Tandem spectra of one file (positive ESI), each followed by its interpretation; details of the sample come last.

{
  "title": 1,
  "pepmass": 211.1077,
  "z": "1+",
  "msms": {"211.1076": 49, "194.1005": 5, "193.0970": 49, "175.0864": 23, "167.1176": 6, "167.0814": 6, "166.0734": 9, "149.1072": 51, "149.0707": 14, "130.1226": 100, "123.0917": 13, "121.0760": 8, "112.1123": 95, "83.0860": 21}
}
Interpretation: C10H15N2O3+; most likely C10H14N2O3 as [M+H]+. No structure assigned. tR 174 s.
Assigned peaks: 211.1076: C10H15N2O3+ (precursor); 193.0970: C10H13N2O2+ loss of H2O; 175.0864: C10H11N2O+ loss of 2 H2O; 167.1176: C9H15N2O+ loss of CO2; 167.0814: C8H11N2O2+ loss of C2H4O; 149.1072: C9H13N2+ loss of CH2O3; 149.0707: C8H9N2O+ loss of C2H6O2; 123.0917: C7H11N2+ loss of C3H4O3; 121.0760: C7H9N2+ loss of C3H6O3; 112.1123: C7H14N+ loss of C3HNO3; 83.0860: C6H11+

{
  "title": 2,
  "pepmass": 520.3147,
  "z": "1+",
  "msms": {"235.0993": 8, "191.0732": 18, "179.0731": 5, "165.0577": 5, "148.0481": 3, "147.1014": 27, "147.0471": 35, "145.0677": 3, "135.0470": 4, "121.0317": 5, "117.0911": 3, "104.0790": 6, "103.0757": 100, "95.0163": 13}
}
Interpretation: Tentative composition C22H50NO10S+. tR 173 s.
Assigned peaks: 191.0732: C8H15O3S+; 179.0731: C7H15O3S+; 165.0577: C6H13O3S+; 147.1014: C7H15O3+; 147.0471: C6H11O2S+; 121.0317: C4H9O2S+; 103.0757: C5H11O2+; 95.0163: C2H7O2S+

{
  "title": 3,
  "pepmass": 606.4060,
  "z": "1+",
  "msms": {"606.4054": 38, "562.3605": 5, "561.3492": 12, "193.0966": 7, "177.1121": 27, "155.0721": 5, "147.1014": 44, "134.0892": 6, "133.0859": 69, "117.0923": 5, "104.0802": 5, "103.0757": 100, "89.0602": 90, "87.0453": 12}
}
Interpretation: C27H60NO13+; most likely C27H56O13 as [M+NH4]+. No structure assigned. Likely class: Organooxygen compounds. tR 171 s.
Ranked candidates for C27H56O13 [M+NH4]+: 40% CCOCCOCCOCCOCCOCCOCCOCCOCCOCCOCCOCCOCCOC; 6% CCCOCCOCCOCCOCCOCCOCCOCCOCCOCCOCCOCCOCCO; 54% not listed
Assigned peaks: 606.4054: C27H60NO13+ (precursor); 561.3492: C25H53O13+ loss of C2H7N; 177.1121: C8H17O4+; 147.1014: C7H15O3+; 133.0859: C6H13O3+; 117.0923: C6H13O2+; 103.0757: C5H11O2+; 89.0602: C4H9O2+; 87.0453: C4H7O2+

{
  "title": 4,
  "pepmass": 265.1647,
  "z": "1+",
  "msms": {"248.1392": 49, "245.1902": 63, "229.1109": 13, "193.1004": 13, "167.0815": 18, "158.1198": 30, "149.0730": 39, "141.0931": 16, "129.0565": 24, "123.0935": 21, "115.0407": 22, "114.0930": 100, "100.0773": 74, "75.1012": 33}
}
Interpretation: Mass differences fit NH3 to 248.1392. Fragments with one fitting formula: 158.1198 C8H16NO2+, 123.0935 C7H11N2+. tR 173 s.

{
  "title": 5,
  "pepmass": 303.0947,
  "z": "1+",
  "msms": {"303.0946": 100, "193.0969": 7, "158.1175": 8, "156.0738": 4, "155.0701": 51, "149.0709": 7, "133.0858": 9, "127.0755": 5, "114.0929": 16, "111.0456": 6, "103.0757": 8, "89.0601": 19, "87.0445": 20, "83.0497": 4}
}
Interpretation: Fragments with one fitting formula: 89.0601 C4H9O2+, 87.0445 C4H7O2+. Tentative formulas, best first: C10H15N4O7+ 0.10. tR 173 s.

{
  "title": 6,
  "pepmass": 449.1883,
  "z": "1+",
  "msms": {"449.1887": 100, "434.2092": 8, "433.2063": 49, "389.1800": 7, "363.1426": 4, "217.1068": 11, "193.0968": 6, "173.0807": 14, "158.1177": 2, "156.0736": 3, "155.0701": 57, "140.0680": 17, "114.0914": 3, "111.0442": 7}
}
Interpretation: C20H30N2NaO8+; most likely C20H30N2O8 as [M+Na]+. No structure assigned. Another ion of the same compound would help confirm this. tR 171 s.
Assigned peaks: 449.1887: C20H30N2NaO8+ (precursor); 158.1177: C8H16NO2+; 140.0680: C5H11NNaO2+; 114.0914: C6H12NO+; 111.0442: C6H7O2+

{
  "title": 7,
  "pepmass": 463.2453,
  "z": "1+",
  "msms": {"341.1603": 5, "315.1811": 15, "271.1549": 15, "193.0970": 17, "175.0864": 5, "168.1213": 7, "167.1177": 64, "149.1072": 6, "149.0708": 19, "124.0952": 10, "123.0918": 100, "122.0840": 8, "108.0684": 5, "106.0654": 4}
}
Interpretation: C25H31N6O3+; most likely C25H30N6O3 as [M+H]+. No structure assigned. tR 169 s.
Assigned peaks: 341.1603: C18H21N4O3+; 315.1811: C17H23N4O2+; 193.0970: C10H13N2O2+; 175.0864: C10H11N2O+; 167.1177: C9H15N2O+; 149.1072: C9H13N2+; 149.0708: C8H9N2O+; 123.0918: C7H11N2+; 106.0654: C7H8N+

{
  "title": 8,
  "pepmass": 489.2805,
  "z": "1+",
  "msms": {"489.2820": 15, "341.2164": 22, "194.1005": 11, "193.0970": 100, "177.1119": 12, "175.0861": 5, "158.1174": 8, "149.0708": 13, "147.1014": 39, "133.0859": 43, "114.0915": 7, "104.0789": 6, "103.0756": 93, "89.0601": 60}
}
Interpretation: C23H41N2O9+; most likely C23H40N2O9 as [M+H]+. No structure assigned. tR 172 s.
Assigned peaks: 489.2820: C23H41N2O9+ (precursor); 341.2164: C15H33O8+; 193.0970: C10H13N2O2+; 177.1119: C8H17O4+; 175.0861: C10H11N2O+; 158.1174: C8H16NO2+; 149.0708: C8H9N2O+; 147.1014: C7H15O3+; 133.0859: C6H13O3+; 114.0915: C6H12NO+; 103.0756: C5H11O2+; 89.0601: C4H9O2+

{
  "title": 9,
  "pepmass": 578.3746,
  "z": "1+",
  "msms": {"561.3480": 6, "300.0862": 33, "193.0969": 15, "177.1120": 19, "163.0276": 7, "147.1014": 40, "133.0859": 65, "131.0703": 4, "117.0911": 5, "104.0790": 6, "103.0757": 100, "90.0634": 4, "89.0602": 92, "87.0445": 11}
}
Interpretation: [M+NH4]+ of C25H52O13; best candidate, uncertain: COCCOCCOCCOCCOCCOCCOCCOCCOCCOCCOCCOCCO. tR 171 s.
Ranked candidates for C25H52O13 [M+NH4]+: 70% COCCOCCOCCOCCOCCOCCOCCOCCOCCOCCOCCOCCO; 30% not listed
Assigned peaks: 561.3480: C25H53O13+ loss of NH3; 177.1120: C8H17O4+; 147.1014: C7H15O3+; 133.0859: C6H13O3+; 131.0703: C6H11O3+; 117.0911: C6H13O2+; 103.0757: C5H11O2+; 89.0602: C4H9O2+; 87.0445: C4H7O2+

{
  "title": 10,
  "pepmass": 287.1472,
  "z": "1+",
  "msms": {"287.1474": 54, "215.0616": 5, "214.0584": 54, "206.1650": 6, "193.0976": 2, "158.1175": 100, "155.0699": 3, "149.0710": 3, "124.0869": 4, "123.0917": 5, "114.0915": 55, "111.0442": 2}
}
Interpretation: Tentative composition C13H20N4NaO2+. Another ion of the same compound would help confirm this. tR 172 s.
Assigned peaks: 287.1474: C13H20N4NaO2+ (precursor); 214.0584: C9H9N3NaO2+ loss of C4H11N; 206.1650: C12H20N3+ loss of CNNaO2; 158.1175: C8H16NO2+; 123.0917: C7H11N2+; 114.0915: C6H12NO+

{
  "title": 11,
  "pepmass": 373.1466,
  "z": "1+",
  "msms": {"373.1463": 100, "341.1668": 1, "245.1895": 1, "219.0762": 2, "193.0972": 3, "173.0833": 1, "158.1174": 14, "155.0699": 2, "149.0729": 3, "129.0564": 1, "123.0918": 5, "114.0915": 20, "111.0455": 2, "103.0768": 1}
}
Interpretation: No annotation. tR 175 s.

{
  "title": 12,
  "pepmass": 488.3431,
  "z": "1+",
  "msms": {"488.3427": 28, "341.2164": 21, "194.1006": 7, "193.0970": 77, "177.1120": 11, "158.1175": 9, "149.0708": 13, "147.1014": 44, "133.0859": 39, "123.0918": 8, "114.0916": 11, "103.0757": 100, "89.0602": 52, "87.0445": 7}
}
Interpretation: Composition C22H50NO10+; not identified further. Likely class: Organooxygen compounds. This scan alone may not settle the call. tR 174 s.
Assigned peaks: 488.3427: C22H50NO10+ (precursor); 341.2164: C15H33O8+; 177.1120: C8H17O4+; 158.1175: C8H16NO2+; 147.1014: C7H15O3+; 133.0859: C6H13O3+; 103.0757: C5H11O2+; 89.0602: C4H9O2+; 87.0445: C4H7O2+

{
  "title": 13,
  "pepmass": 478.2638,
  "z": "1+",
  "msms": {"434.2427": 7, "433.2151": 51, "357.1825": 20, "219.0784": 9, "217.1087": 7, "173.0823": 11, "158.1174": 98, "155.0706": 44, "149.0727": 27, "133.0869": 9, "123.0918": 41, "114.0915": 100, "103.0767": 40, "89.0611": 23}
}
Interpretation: Tentative composition C20H41NNaO10+. Another ion of the same compound would help confirm this. tR 174 s.
Assigned peaks: 217.1087: C10H17O5+; 158.1174: C8H16NO2+; 133.0869: C6H13O3+; 114.0915: C6H12NO+; 103.0767: C5H11O2+; 89.0611: C4H9O2+

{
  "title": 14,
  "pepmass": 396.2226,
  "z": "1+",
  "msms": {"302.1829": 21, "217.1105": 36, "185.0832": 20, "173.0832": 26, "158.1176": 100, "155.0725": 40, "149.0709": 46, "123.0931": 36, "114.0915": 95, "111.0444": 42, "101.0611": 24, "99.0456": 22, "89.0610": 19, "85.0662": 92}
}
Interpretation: Fragments with one fitting formula: 123.0931 C7H11N2+, 89.0610 C4H9O2+. tR 175 s.

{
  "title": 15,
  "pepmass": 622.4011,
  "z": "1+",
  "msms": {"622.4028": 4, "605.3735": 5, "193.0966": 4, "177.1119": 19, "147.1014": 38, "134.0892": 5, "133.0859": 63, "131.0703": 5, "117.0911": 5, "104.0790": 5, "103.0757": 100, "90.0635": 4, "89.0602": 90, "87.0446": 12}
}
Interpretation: [M+NH4]+ of C27H56O14; best candidate, uncertain: COCCOCCOCCOCCOCCOCCOCCOCCOCCOCCOCCOCCOCCO. tR 175 s.
Ranked candidates for C27H56O14 [M+NH4]+: 65% COCCOCCOCCOCCOCCOCCOCCOCCOCCOCCOCCOCCOCCO; 35% not listed
Assigned peaks: 622.4028: C27H60NO14+ (precursor); 605.3735: C27H57O14+ loss of NH3; 177.1119: C8H17O4+; 147.1014: C7H15O3+; 133.0859: C6H13O3+; 131.0703: C6H11O3+; 117.0911: C6H13O2+; 103.0757: C5H11O2+; 89.0602: C4H9O2+; 87.0446: C4H7O2+

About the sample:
Organism: Homo sapiens
Instrument: Q Exactive
This injection: blank or medium control
Study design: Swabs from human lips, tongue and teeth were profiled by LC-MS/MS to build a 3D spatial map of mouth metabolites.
Material: mouth swab
Method: C18 RP-UHPLC, Q Exactive, positive mode
Project: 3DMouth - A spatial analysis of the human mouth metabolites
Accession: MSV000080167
